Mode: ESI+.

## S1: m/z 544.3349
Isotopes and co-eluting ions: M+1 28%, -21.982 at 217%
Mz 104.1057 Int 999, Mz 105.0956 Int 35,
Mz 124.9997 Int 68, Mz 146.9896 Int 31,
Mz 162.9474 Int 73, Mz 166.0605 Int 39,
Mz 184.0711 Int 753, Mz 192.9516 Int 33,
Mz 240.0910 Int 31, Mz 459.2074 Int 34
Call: Probably LPC 18:1, C26H52NO7P, as [M+Na]+. Another ion of the same compound would help confirm this. Retention 598 s. Collision energy 41.
Assigned peaks: 104.1057: C5H14NO+

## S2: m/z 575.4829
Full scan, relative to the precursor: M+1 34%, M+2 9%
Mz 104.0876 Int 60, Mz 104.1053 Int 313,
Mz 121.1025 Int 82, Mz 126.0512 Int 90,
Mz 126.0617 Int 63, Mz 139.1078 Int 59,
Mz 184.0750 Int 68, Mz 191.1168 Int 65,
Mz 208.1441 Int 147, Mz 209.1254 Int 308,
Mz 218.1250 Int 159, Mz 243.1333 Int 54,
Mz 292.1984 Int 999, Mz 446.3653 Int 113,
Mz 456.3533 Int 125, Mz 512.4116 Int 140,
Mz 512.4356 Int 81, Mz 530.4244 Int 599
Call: Losses from the precursor: C2H7N to 530.4244. Low-mass fragments fit 104.1053 C5H14NO+. Possible markers: 104.1053 (choline). Retention 603 s. Collision energy 44.

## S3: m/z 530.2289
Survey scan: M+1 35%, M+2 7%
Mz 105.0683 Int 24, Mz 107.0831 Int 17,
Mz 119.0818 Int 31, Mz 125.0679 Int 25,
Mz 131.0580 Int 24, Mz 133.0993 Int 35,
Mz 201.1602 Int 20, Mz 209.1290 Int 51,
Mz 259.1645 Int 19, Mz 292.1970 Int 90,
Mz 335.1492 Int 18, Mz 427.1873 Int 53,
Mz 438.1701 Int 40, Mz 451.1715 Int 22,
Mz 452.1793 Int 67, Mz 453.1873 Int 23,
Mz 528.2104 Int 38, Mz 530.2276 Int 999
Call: Losses from the precursor: C6H6 to 452.1793. Low-mass fragments fit 133.0993 C10H13+, 131.0580 C8H7N2+, 105.0683 C8H9+. Retention 612 s. Collision energy 40.

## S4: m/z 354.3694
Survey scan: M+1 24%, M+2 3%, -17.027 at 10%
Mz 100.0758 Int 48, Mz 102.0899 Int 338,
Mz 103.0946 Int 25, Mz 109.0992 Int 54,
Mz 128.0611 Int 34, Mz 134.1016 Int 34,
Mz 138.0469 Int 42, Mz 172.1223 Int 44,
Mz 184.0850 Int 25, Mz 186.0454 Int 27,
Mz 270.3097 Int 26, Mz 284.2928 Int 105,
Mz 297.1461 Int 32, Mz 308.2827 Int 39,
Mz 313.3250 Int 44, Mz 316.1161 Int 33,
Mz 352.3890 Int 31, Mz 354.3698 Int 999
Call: Tentative composition C23H48NO+. Retention 613 s. Collision energy 26.
Structure candidates for C23H48NO [M]+, most likely first: 4-methyl-4-octadecylmorpholin-4-ium, CCCCCCCCCCCCCCCCCC[N+]1(C)CCOCC1 (38%); none of these (62%)
Assigned peaks: 102.0899: C5H12NO+; 109.0992: C8H13+; 284.2928: C18H38NO+; 354.3698: precursor

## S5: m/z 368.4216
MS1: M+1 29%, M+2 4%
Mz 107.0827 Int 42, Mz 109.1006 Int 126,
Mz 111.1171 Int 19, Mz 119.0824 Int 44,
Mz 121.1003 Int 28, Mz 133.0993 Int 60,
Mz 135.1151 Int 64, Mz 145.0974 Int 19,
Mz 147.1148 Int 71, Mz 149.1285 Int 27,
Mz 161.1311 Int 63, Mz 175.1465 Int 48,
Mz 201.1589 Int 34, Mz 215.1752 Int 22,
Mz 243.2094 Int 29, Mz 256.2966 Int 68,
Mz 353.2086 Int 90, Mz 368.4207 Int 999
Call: Tentative composition C25H54N+. Retention 622 s. Collision energy 27.

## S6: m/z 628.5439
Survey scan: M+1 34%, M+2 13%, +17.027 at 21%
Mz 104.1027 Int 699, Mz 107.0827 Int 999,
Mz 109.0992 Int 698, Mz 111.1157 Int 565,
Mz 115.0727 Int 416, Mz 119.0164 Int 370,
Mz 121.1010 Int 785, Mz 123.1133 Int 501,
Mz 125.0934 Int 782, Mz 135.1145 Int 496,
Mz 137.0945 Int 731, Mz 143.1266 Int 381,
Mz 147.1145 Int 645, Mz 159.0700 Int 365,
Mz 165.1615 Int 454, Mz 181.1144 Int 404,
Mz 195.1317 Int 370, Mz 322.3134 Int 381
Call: Low-mass fragments fit 165.1615 C12H21+, 147.1145 C11H15+, 143.1266 C6H15N4+, 135.1145 C10H15+, 111.1157 C8H15+, 109.0992 C8H13+. Retention 625 s. Collision energy 48.

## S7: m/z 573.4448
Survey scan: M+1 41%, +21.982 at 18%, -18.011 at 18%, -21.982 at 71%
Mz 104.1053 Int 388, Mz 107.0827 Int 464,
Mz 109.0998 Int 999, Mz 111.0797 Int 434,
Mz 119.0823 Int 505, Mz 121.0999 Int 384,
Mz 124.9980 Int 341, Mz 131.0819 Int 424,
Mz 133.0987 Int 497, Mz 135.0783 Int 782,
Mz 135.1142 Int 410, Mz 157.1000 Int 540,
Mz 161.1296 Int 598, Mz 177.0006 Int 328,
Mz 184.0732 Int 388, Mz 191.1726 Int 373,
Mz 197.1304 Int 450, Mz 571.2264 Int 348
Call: Low-mass fragments fit 157.1000 C12H13+, 121.0999 C9H13+, 111.0797 C7H11O+, 109.0998 C8H13+, 104.1053 C5H14NO+. Possible markers: 104.1053 (choline). Retention 625 s. Collision energy 43.

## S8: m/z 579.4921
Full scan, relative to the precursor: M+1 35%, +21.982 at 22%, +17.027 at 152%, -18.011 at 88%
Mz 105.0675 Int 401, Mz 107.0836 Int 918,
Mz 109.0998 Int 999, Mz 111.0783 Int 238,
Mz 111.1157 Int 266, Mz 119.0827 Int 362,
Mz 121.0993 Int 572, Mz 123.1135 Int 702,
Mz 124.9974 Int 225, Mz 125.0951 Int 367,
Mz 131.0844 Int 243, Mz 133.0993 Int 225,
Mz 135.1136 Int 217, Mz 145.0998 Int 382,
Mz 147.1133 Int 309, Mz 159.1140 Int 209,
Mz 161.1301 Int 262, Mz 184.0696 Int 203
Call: Low-mass fragments fit 161.1301 C12H17+, 145.0998 C11H13+, 133.0993 C10H13+, 131.0844 C10H11+, 125.0951 C8H13O+, 121.0993 C9H13+, 111.1157 C8H15+, 109.0998 C8H13+, 107.0836 C8H11+. Retention 630 s. Collision energy 43.9.

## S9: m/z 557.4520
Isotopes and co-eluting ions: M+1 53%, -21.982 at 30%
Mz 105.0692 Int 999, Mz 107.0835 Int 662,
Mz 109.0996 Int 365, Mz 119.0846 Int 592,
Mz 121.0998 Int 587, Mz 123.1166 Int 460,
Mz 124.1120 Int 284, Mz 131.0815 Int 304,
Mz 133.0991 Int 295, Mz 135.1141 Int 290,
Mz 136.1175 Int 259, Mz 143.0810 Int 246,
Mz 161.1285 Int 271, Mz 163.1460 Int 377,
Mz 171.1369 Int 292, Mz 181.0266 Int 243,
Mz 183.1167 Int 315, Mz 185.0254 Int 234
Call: Tentative composition C36H61O4+. Retention 630 s. Collision energy 42.

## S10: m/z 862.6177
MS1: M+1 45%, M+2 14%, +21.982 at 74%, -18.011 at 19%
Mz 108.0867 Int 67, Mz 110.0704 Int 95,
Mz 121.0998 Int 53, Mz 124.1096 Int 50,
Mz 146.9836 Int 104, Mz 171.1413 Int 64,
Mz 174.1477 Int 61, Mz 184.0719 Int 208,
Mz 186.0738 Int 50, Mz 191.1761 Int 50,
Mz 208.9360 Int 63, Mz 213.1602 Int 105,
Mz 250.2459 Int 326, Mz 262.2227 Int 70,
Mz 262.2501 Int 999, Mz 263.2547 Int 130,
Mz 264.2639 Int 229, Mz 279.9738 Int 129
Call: Ion C46H88NO13+, likely [M+H]+ of C46H87NO13; structure open. Likely class: Sphingolipids. Retention 633 s. Collision energy 67.
Assigned peaks: 121.0998: C9H13+; 124.1096: C8H14N+; 174.1477: C9H20NO2+; 184.0719: C9H12O4+•; 191.1761: C14H23+; 213.1602: C16H21+; 262.2501: C18H32N+; 264.2639: C18H34N+

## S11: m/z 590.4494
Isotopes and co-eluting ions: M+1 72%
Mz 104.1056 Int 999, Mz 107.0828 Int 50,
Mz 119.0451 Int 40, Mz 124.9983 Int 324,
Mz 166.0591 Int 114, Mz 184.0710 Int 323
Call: A weak lead: LPC O-24:2, C32H64NO6P, [M+H]+. Retention 633 s. Collision energy 45.
Assigned peaks: 104.1056: C5H14NO+; 124.9983: C2H6O4P+; 184.0710: C5H15NO4P+

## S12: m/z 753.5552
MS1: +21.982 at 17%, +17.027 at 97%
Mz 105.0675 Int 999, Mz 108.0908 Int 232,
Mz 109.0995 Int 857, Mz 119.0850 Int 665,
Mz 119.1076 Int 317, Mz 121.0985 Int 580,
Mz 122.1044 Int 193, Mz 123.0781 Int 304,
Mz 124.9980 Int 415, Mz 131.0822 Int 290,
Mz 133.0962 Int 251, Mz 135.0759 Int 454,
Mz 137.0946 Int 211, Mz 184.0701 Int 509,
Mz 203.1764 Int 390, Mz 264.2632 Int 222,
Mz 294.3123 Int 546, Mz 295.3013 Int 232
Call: Tentative composition C43H79NO7P+. The selected precursor is its M+1 isotope peak. Retention 666 s. Collision energy 58.

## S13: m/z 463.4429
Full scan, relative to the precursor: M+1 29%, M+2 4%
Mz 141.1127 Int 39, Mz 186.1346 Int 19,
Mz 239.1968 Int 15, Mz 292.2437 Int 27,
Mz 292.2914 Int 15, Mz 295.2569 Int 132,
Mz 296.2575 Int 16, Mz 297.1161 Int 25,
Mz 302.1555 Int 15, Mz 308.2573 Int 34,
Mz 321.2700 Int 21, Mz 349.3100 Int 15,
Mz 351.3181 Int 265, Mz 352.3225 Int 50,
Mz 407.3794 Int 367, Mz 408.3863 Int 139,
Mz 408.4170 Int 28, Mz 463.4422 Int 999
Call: Tentative composition C27H55N6+. Retention 670 s. Collision energy 35.
Structure candidates for C27H54N6 [M+H]+, most likely first: CCCCN(CCCC)c1nc(N(CCCC)CCCC)nc(N(CCCC)CCCC)n1 (31%); CC(C)CN(CC(C)C)c1nc(N(CC(C)C)CC(C)C)nc(N(CC(C)C)CC(C)C)n1 (24%); none of these (45%)
Assigned peaks: 141.1127: C6H13N4+; 295.2569: C15H31N6+; 351.3181: C19H39N6+; 407.3794: C23H47N6+; 463.4422: precursor

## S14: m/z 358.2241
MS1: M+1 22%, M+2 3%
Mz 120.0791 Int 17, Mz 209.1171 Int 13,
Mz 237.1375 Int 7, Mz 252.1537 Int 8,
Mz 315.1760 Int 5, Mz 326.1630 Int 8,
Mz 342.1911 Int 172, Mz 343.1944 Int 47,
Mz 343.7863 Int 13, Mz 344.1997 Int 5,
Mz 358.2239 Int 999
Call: Ranked ion formulas (unconfirmed): C24H28N3+ 0.55. Assuming C24H28N3+: fragment formulas: 342.1911 C23H24N3+, 120.0791 C8H10N+. Retention 673 s. Collision energy 26.

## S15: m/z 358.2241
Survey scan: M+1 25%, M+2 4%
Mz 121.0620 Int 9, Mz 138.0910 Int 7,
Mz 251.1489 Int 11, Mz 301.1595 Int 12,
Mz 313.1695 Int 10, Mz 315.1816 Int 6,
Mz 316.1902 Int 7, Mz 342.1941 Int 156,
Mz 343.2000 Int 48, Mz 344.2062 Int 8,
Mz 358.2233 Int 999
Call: [M]+ of C24H28N3; a weak lead is CNc1ccc(C(=C2C=CC(=[N+](C)C)C=C2)c2ccc(N(C)C)cc2)cc1 or something close to it. Likely class: Benzene and substituted derivatives. Retention 704 s. Collision energy 26.
Structure candidates for C24H28N3 [M]+, most likely first: CNc1ccc(C(=C2C=CC(=[N+](C)C)C=C2)c2ccc(N(C)C)cc2)cc1 (37%); none of these (63%)
Assigned peaks: 342.1941: C23H24N3+; 358.2233: precursor

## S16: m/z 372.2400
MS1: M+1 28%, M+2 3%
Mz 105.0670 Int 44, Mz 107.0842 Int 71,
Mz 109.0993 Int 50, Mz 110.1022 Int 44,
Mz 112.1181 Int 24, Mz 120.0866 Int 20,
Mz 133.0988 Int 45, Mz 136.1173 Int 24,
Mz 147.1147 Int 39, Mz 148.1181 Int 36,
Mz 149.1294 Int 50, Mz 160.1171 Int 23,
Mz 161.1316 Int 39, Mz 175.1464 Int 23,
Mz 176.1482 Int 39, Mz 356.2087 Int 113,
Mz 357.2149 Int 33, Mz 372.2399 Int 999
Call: Tentative composition C25H30N3+. Retention 704 s. Collision energy 27.

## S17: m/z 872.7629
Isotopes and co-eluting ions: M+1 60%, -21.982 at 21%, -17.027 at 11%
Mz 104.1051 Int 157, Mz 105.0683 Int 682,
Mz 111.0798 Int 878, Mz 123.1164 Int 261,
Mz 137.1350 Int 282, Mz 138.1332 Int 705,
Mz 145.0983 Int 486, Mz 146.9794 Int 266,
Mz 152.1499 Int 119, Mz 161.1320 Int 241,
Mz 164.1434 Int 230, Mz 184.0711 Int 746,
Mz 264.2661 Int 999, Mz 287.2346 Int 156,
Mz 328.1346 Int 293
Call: Low-mass fragments fit 123.1164 C9H15+, 111.0798 C7H11O+, 105.0683 C8H9+, 104.1051 C5H14NO+. Possible markers: 104.1051 (choline). Retention 712 s. Collision energy 67.

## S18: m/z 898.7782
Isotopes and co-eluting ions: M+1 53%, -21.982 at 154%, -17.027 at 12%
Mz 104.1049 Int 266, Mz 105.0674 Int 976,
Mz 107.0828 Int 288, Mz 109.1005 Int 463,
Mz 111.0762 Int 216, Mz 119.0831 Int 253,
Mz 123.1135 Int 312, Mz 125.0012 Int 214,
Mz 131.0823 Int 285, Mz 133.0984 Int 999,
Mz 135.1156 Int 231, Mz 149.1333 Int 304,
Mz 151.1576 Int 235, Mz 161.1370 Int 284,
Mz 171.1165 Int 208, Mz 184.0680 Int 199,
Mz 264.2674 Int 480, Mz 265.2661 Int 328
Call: Composition C57H104NO6+; not identified further. A better scan would help confirm this. Much of the strong signal is not assigned to this ion. Retention 712 s. Collision energy 69.

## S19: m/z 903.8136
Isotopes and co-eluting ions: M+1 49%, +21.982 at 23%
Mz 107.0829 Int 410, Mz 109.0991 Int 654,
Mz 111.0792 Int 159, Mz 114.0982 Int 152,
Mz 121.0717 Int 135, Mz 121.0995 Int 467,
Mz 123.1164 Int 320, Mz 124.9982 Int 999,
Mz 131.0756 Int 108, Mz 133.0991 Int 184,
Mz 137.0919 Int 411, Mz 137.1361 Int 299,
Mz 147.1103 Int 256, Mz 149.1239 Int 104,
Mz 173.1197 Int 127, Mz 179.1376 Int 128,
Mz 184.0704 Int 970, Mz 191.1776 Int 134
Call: Low-mass fragments fit 147.1103 C6H15N2O2+, 133.0991 C10H13+, 121.0995 C9H13+, 109.0991 C8H13+. Retention 712 s. Collision energy 70.

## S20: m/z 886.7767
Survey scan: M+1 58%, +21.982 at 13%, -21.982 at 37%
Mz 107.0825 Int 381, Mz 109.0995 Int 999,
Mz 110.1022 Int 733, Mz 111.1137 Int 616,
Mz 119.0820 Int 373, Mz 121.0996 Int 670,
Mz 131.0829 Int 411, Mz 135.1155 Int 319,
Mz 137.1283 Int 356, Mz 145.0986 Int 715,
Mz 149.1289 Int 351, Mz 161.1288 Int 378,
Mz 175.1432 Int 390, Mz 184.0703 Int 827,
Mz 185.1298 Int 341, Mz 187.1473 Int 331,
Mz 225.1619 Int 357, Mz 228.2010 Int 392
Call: Low-mass fragments fit 145.0986 C11H13+, 135.1155 C10H15+, 121.0996 C9H13+, 109.0995 C8H13+. Retention 716 s. Collision energy 68.

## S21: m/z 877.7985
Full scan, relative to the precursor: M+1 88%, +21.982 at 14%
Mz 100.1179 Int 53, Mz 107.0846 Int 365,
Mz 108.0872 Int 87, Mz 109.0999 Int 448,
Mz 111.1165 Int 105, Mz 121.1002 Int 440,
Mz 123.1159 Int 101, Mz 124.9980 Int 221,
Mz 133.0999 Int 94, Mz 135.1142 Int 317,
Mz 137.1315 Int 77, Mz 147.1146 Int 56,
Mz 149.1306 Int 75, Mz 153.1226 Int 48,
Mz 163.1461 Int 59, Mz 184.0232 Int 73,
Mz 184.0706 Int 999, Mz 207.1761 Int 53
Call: Low-mass fragments fit 163.1461 C12H19+, 149.1306 C11H17+, 147.1146 C11H15+, 137.1315 C10H17+, 133.0999 C10H13+, 123.1159 C9H15+, 121.1002 C9H13+, 111.1165 C8H15+, 109.0999 C8H13+, 107.0846 C8H11+. Retention 725 s. Collision energy 68.

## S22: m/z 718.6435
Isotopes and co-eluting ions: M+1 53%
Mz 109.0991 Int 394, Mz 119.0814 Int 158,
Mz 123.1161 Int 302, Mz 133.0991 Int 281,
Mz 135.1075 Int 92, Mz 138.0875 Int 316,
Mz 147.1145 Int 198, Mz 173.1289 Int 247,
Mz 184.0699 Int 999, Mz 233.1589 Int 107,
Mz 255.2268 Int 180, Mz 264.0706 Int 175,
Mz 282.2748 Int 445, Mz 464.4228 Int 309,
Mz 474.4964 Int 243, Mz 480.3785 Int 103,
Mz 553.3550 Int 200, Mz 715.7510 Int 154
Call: Low-mass fragments fit 147.1145 C11H15+, 133.0991 C10H13+, 123.1161 C9H15+, 109.0991 C8H13+. Retention 732 s. Collision energy 55.

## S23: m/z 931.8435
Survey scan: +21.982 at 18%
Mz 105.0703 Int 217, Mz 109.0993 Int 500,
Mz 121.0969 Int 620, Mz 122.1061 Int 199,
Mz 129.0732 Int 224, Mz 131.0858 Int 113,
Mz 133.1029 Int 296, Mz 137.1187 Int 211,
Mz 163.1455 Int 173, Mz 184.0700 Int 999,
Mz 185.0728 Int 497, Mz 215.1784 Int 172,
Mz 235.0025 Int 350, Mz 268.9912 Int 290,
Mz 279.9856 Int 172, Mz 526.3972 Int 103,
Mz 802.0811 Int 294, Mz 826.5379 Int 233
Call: Low-mass fragments fit 163.1455 C12H19+, 109.0993 C8H13+. Retention 734 s. Collision energy 72.

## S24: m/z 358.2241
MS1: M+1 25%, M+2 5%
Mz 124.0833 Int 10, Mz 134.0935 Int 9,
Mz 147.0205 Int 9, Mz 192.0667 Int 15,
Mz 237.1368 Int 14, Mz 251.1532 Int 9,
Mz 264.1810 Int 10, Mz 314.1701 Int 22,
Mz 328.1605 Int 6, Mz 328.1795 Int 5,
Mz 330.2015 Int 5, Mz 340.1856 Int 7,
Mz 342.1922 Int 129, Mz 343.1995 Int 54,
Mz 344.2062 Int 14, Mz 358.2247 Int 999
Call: [M]+ of C24H28N3; a weak lead is CNc1ccc(C(=C2C=CC(=[N+](C)C)C=C2)c2ccc(N(C)C)cc2)cc1 or something close to it. Likely class: Benzene and substituted derivatives. Retention 738 s. Collision energy 26.
Structure candidates for C24H28N3 [M]+, most likely first: CNc1ccc(C(=C2C=CC(=[N+](C)C)C=C2)c2ccc(N(C)C)cc2)cc1 (37%); none of these (63%)
Assigned peaks: 192.0667: C13H8N2+•; 237.1368: C16H17N2+; 342.1922: C23H24N3+; 343.1995: C23H25N3+•; 344.2062: C23H26N3+; 358.2247: precursor

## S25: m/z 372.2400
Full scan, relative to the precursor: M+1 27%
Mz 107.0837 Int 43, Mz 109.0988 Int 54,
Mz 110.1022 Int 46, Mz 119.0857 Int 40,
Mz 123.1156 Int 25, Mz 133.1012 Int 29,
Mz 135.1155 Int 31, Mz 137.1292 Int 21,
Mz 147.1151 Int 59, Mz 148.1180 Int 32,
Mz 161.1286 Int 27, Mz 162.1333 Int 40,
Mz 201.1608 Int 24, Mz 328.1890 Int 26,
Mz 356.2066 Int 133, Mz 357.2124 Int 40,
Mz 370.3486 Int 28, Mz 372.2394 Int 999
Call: Low-mass fragments fit 147.1151 C11H15+, 135.1155 C10H15+, 123.1156 C9H15+, 107.0837 C8H11+. Retention 759 s. Collision energy 27.

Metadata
Species: Homo sapiens
Acquired on: Agilent 6550 QTOF
Method: RPLC positive mode
Material: follicular fluid
Sample metadata: fertility status: Control; sample source: Follicular fluid
Title: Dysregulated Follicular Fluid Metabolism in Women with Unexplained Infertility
